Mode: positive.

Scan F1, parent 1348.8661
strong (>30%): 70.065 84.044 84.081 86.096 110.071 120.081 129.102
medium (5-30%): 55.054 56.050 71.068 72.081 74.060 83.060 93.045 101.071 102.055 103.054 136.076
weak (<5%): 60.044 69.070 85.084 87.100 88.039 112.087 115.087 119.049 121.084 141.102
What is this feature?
Fragments with one fitting formula: 136.076 C8H10NO+, 129.102 C6H13N2O+, 120.081 C8H10N+, 110.071 C5H8N3+, 103.054 C8H7+, 102.055 C4H8NO2+, 101.071 C4H9N2O+, 93.045 C5H5N2+, 86.096 C5H12N+, 84.081 C5H10N+, 84.044 C4H6NO+, 83.060 C4H7N2+, 74.060 C3H8NO+, 72.081 C4H10N+, 70.065 C4H8N+, 56.050 C3H6N+, 55.054 C4H7+. Commonly read as 136.076 (tyrosine immonium), 120.081 (phenylalanine immonium), 110.071 (histidine immonium), though other structures fit. RT 311 s.

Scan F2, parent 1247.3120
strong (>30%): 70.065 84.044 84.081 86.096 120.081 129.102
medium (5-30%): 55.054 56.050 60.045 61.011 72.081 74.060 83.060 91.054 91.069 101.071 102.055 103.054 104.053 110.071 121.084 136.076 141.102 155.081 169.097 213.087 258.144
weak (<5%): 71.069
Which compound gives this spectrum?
Fragments with one fitting formula: 169.097 C8H13N2O2+, 155.081 C7H11N2O2+, 141.102 C7H13N2O+, 136.076 C8H10NO+, 129.102 C6H13N2O+, 120.081 C8H10N+, 110.071 C5H8N3+, 103.054 C8H7+, 102.055 C4H8NO2+, 101.071 C4H9N2O+, 91.054 C7H7+, 86.096 C5H12N+, 84.081 C5H10N+, 84.044 C4H6NO+, 83.060 C4H7N2+, 74.060 C3H8NO+, 72.081 C4H10N+, 70.065 C4H8N+, 60.045 C2H6NO+, 56.050 C3H6N+, 55.054 C4H7+. Commonly read as 136.076 (tyrosine immonium), 120.081 (phenylalanine immonium), 110.071 (histidine immonium), though other structures fit. RT 313 s.

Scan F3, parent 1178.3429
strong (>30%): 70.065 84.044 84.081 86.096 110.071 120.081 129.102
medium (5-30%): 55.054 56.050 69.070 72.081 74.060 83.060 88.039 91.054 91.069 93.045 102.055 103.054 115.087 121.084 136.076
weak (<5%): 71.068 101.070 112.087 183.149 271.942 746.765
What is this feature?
Fragments with one fitting formula: 136.076 C8H10NO+, 129.102 C6H13N2O+, 120.081 C8H10N+, 115.087 C5H11N2O+, 110.071 C5H8N3+, 103.054 C8H7+, 102.055 C4H8NO2+, 93.045 C5H5N2+, 91.054 C7H7+, 88.039 C3H6NO2+, 86.096 C5H12N+, 84.081 C5H10N+, 84.044 C4H6NO+, 83.060 C4H7N2+, 74.060 C3H8NO+, 72.081 C4H10N+, 70.065 C4H8N+, 69.070 C5H9+, 56.050 C3H6N+, 55.054 C4H7+. Commonly read as 136.076 (tyrosine immonium), 120.081 (phenylalanine immonium), 110.071 (histidine immonium), though other structures fit. RT 314 s.

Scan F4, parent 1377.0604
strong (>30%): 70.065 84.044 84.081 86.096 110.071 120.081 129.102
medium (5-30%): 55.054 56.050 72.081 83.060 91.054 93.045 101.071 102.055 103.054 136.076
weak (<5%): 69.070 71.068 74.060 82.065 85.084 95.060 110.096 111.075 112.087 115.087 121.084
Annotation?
Fragments with one fitting formula: 136.076 C8H10NO+, 129.102 C6H13N2O+, 120.081 C8H10N+, 110.071 C5H8N3+, 103.054 C8H7+, 102.055 C4H8NO2+, 101.071 C4H9N2O+, 93.045 C5H5N2+, 91.054 C7H7+, 86.096 C5H12N+, 84.081 C5H10N+, 84.044 C4H6NO+, 83.060 C4H7N2+, 72.081 C4H10N+, 70.065 C4H8N+, 56.050 C3H6N+, 55.054 C4H7+. Commonly read as 136.076 (tyrosine immonium), 120.081 (phenylalanine immonium), 110.071 (histidine immonium), though other structures fit. RT 315 s.

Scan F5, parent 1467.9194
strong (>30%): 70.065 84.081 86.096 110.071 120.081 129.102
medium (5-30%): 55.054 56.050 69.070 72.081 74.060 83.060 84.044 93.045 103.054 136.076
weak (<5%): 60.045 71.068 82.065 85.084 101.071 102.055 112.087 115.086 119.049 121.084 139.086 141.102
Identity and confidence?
Fragments with one fitting formula: 136.076 C8H10NO+, 129.102 C6H13N2O+, 120.081 C8H10N+, 110.071 C5H8N3+, 103.054 C8H7+, 93.045 C5H5N2+, 86.096 C5H12N+, 84.081 C5H10N+, 84.044 C4H6NO+, 83.060 C4H7N2+, 74.060 C3H8NO+, 72.081 C4H10N+, 70.065 C4H8N+, 69.070 C5H9+, 56.050 C3H6N+, 55.054 C4H7+. Commonly read as 136.076 (tyrosine immonium), 120.081 (phenylalanine immonium), 110.071 (histidine immonium), though other structures fit. RT 315 s.

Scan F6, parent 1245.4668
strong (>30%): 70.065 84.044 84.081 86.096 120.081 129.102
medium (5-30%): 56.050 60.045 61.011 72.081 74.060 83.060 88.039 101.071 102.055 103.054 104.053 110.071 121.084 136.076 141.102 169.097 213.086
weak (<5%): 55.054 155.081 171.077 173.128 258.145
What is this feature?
Fragments with one fitting formula: 169.097 C8H13N2O2+, 141.102 C7H13N2O+, 136.076 C8H10NO+, 129.102 C6H13N2O+, 120.081 C8H10N+, 110.071 C5H8N3+, 103.054 C8H7+, 102.055 C4H8NO2+, 101.071 C4H9N2O+, 88.039 C3H6NO2+, 86.096 C5H12N+, 84.081 C5H10N+, 84.044 C4H6NO+, 83.060 C4H7N2+, 74.060 C3H8NO+, 72.081 C4H10N+, 70.065 C4H8N+, 60.045 C2H6NO+, 56.050 C3H6N+. Commonly read as 136.076 (tyrosine immonium), 120.081 (phenylalanine immonium), 110.071 (histidine immonium), though other structures fit. RT 316 s.

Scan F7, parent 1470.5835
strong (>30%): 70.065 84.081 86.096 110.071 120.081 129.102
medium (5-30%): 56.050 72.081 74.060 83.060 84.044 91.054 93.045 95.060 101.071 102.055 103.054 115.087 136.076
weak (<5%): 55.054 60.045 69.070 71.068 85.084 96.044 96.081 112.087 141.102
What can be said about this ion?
Fragments with one fitting formula: 136.076 C8H10NO+, 129.102 C6H13N2O+, 120.081 C8H10N+, 115.087 C5H11N2O+, 110.071 C5H8N3+, 103.054 C8H7+, 102.055 C4H8NO2+, 101.071 C4H9N2O+, 95.060 C5H7N2+, 93.045 C5H5N2+, 91.054 C7H7+, 86.096 C5H12N+, 84.081 C5H10N+, 84.044 C4H6NO+, 83.060 C4H7N2+, 74.060 C3H8NO+, 72.081 C4H10N+, 70.065 C4H8N+, 56.050 C3H6N+. Commonly read as 120.081 (phenylalanine immonium), 110.071 (histidine immonium), 86.096 (leucine or isoleucine immonium), though other structures fit. RT 317 s.

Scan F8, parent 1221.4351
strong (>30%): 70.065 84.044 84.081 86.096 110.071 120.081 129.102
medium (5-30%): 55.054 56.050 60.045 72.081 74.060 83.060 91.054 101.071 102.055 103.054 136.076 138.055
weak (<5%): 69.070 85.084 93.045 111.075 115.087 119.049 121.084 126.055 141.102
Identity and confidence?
Ion formula probably C51H73N12O17S3+. Class: Polypeptides. (p = 0.54). RT 318 s.
Assigned peaks: 55.054 C4H7+; 56.050 C3H6N+; 60.045 C2H6NO+; 69.070 C5H9+; 70.065 C4H8N+; 72.081 C4H10N+; 74.060 C3H8NO+; 83.060 C4H7N2+; 84.044 C4H6NO+; 84.081 C5H10N+; 86.096 C5H12N+; 91.054 C7H7+; 93.045 C5H5N2+; 101.071 C4H9N2O+; 102.055 C4H8NO2+; 103.054 C8H7+; 110.071 C5H8N3+; 120.081 C8H10N+; 129.102 C6H13N2O+; 136.076 C8H10NO+; 138.055 C7H8NO2+

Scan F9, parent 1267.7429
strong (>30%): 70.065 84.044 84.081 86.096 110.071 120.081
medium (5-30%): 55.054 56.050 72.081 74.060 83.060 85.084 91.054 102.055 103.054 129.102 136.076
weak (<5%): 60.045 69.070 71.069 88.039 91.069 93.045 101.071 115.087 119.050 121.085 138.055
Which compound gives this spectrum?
Fragments with one fitting formula: 136.076 C8H10NO+, 129.102 C6H13N2O+, 120.081 C8H10N+, 110.071 C5H8N3+, 103.054 C8H7+, 102.055 C4H8NO2+, 91.054 C7H7+, 86.096 C5H12N+, 84.081 C5H10N+, 84.044 C4H6NO+, 83.060 C4H7N2+, 74.060 C3H8NO+, 72.081 C4H10N+, 70.065 C4H8N+, 56.050 C3H6N+, 55.054 C4H7+. Commonly read as 136.076 (tyrosine immonium), 120.081 (phenylalanine immonium), 110.071 (histidine immonium), though other structures fit. RT 320 s.

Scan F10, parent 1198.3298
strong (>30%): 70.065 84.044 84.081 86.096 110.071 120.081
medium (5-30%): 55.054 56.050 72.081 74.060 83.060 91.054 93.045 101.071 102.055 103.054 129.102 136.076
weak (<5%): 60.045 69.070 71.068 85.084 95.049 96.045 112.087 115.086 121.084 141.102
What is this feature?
Fragments with one fitting formula: 136.076 C8H10NO+, 129.102 C6H13N2O+, 120.081 C8H10N+, 110.071 C5H8N3+, 103.054 C8H7+, 102.055 C4H8NO2+, 101.071 C4H9N2O+, 93.045 C5H5N2+, 91.054 C7H7+, 86.096 C5H12N+, 84.081 C5H10N+, 84.044 C4H6NO+, 83.060 C4H7N2+, 74.060 C3H8NO+, 72.081 C4H10N+, 70.065 C4H8N+, 56.050 C3H6N+, 55.054 C4H7+. Commonly read as 136.076 (tyrosine immonium), 120.081 (phenylalanine immonium), 110.071 (histidine immonium), though other structures fit. RT 322 s.

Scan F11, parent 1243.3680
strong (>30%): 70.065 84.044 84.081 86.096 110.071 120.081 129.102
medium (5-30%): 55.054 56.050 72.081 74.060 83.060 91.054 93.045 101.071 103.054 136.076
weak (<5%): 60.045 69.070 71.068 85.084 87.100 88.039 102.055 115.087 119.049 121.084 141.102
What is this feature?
Fragments with one fitting formula: 136.076 C8H10NO+, 129.102 C6H13N2O+, 120.081 C8H10N+, 110.071 C5H8N3+, 103.054 C8H7+, 101.071 C4H9N2O+, 93.045 C5H5N2+, 91.054 C7H7+, 86.096 C5H12N+, 84.081 C5H10N+, 84.044 C4H6NO+, 83.060 C4H7N2+, 74.060 C3H8NO+, 72.081 C4H10N+, 70.065 C4H8N+, 56.050 C3H6N+, 55.054 C4H7+. Commonly read as 120.081 (phenylalanine immonium), 110.071 (histidine immonium), 86.096 (leucine or isoleucine immonium), though other structures fit. RT 324 s.

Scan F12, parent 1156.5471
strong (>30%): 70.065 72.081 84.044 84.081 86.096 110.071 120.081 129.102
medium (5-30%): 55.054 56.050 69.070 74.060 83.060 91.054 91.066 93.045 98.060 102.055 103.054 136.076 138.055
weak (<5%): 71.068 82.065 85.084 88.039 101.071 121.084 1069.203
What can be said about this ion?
Fragments with one fitting formula: 138.055 C7H8NO2+, 136.076 C8H10NO+, 129.102 C6H13N2O+, 120.081 C8H10N+, 110.071 C5H8N3+, 103.054 C8H7+, 102.055 C4H8NO2+, 98.060 C5H8NO+, 93.045 C5H5N2+, 91.054 C7H7+, 86.096 C5H12N+, 84.081 C5H10N+, 84.044 C4H6NO+, 83.060 C4H7N2+, 74.060 C3H8NO+, 72.081 C4H10N+, 70.065 C4H8N+, 69.070 C5H9+, 56.050 C3H6N+, 55.054 C4H7+. Commonly read as 136.076 (tyrosine immonium), 120.081 (phenylalanine immonium), 110.071 (histidine immonium), though other structures fit. RT 325 s.

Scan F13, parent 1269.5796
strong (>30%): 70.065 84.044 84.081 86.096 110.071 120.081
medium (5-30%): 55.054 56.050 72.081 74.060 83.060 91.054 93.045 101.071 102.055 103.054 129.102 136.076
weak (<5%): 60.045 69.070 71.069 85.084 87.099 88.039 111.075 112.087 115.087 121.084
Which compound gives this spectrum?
Fragments with one fitting formula: 136.076 C8H10NO+, 129.102 C6H13N2O+, 120.081 C8H10N+, 110.071 C5H8N3+, 103.054 C8H7+, 102.055 C4H8NO2+, 101.071 C4H9N2O+, 93.045 C5H5N2+, 91.054 C7H7+, 86.096 C5H12N+, 84.081 C5H10N+, 84.044 C4H6NO+, 83.060 C4H7N2+, 74.060 C3H8NO+, 72.081 C4H10N+, 70.065 C4H8N+, 56.050 C3H6N+, 55.054 C4H7+. Commonly read as 136.076 (tyrosine immonium), 120.081 (phenylalanine immonium), 110.071 (histidine immonium), though other structures fit. RT 326 s.

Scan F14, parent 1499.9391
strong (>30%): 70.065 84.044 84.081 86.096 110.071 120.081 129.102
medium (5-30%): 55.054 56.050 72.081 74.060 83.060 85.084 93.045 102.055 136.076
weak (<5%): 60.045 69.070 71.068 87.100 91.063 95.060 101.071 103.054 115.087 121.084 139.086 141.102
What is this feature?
Fragments with one fitting formula: 136.076 C8H10NO+, 129.102 C6H13N2O+, 120.081 C8H10N+, 110.071 C5H8N3+, 102.055 C4H8NO2+, 93.045 C5H5N2+, 86.096 C5H12N+, 84.081 C5H10N+, 84.044 C4H6NO+, 83.060 C4H7N2+, 74.060 C3H8NO+, 72.081 C4H10N+, 70.065 C4H8N+, 56.050 C3H6N+, 55.054 C4H7+. Commonly read as 136.076 (tyrosine immonium), 120.081 (phenylalanine immonium), 110.071 (histidine immonium), though other structures fit. RT 327 s.

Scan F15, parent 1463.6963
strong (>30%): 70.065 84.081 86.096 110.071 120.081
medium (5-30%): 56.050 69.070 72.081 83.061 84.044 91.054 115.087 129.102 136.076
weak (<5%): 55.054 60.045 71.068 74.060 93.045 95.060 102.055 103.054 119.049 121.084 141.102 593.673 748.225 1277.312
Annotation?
Fragments with one fitting formula: 136.076 C8H10NO+, 129.102 C6H13N2O+, 120.081 C8H10N+, 115.087 C5H11N2O+, 110.071 C5H8N3+, 91.054 C7H7+, 86.096 C5H12N+, 84.081 C5H10N+, 84.044 C4H6NO+, 83.061 C4H7N2+, 72.081 C4H10N+, 70.065 C4H8N+, 69.070 C5H9+, 56.050 C3H6N+. Commonly read as 136.076 (tyrosine immonium), 120.081 (phenylalanine immonium), 110.071 (histidine immonium), though other structures fit. RT 330 s.

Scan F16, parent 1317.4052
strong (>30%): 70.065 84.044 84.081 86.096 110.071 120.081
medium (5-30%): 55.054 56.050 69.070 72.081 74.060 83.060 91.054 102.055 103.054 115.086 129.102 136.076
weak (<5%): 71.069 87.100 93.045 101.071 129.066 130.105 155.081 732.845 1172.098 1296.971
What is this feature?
Fragments with one fitting formula: 136.076 C8H10NO+, 129.102 C6H13N2O+, 120.081 C8H10N+, 115.086 C5H11N2O+, 110.071 C5H8N3+, 103.054 C8H7+, 102.055 C4H8NO2+, 91.054 C7H7+, 86.096 C5H12N+, 84.081 C5H10N+, 84.044 C4H6NO+, 83.060 C4H7N2+, 74.060 C3H8NO+, 72.081 C4H10N+, 70.065 C4H8N+, 69.070 C5H9+, 56.050 C3H6N+, 55.054 C4H7+. Commonly read as 136.076 (tyrosine immonium), 120.081 (phenylalanine immonium), 110.071 (histidine immonium), though other structures fit. RT 332 s.

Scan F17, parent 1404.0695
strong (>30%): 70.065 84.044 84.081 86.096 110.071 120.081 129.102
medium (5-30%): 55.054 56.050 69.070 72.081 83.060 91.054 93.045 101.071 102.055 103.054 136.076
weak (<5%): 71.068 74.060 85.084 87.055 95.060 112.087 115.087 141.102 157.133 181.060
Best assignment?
Fragments with one fitting formula: 136.076 C8H10NO+, 129.102 C6H13N2O+, 120.081 C8H10N+, 110.071 C5H8N3+, 103.054 C8H7+, 102.055 C4H8NO2+, 101.071 C4H9N2O+, 93.045 C5H5N2+, 91.054 C7H7+, 86.096 C5H12N+, 84.081 C5H10N+, 84.044 C4H6NO+, 83.060 C4H7N2+, 72.081 C4H10N+, 70.065 C4H8N+, 69.070 C5H9+, 56.050 C3H6N+, 55.054 C4H7+. Commonly read as 136.076 (tyrosine immonium), 120.081 (phenylalanine immonium), 110.071 (histidine immonium), though other structures fit. RT 332 s.

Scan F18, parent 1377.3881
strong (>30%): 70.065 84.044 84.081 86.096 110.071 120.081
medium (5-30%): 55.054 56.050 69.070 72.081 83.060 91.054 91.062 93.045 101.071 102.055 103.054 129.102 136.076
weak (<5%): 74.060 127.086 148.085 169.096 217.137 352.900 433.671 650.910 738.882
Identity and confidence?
Fragments with one fitting formula: 136.076 C8H10NO+, 129.102 C6H13N2O+, 120.081 C8H10N+, 110.071 C5H8N3+, 103.054 C8H7+, 102.055 C4H8NO2+, 101.071 C4H9N2O+, 93.045 C5H5N2+, 91.054 C7H7+, 86.096 C5H12N+, 84.081 C5H10N+, 84.044 C4H6NO+, 83.060 C4H7N2+, 72.081 C4H10N+, 70.065 C4H8N+, 69.070 C5H9+, 56.050 C3H6N+, 55.054 C4H7+. Commonly read as 136.076 (tyrosine immonium), 120.081 (phenylalanine immonium), 110.071 (histidine immonium), though other structures fit. RT 333 s.

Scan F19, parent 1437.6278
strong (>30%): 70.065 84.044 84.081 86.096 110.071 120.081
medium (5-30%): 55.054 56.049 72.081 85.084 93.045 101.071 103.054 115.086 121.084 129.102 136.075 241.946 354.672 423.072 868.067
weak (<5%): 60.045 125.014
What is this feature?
Fragments with one fitting formula: 136.075 C8H10NO+, 129.102 C6H13N2O+, 120.081 C8H10N+, 115.086 C5H11N2O+, 110.071 C5H8N3+, 103.054 C8H7+, 101.071 C4H9N2O+, 93.045 C5H5N2+, 86.096 C5H12N+, 84.081 C5H10N+, 84.044 C4H6NO+, 72.081 C4H10N+, 70.065 C4H8N+, 56.049 C3H6N+, 55.054 C4H7+. Commonly read as 136.075 (tyrosine immonium), 120.081 (phenylalanine immonium), 110.071 (histidine immonium), though other structures fit. RT 336 s.

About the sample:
Source: Mus musculus
Mass spectrometer: Q Exactive
Preparation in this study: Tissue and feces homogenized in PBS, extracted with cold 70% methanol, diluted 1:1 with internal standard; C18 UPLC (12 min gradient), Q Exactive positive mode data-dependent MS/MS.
Material: blood serum
Extract: 70% methanol
Genotype: Baat knockout
Title: BAAT knockout mouse metabolome
Repository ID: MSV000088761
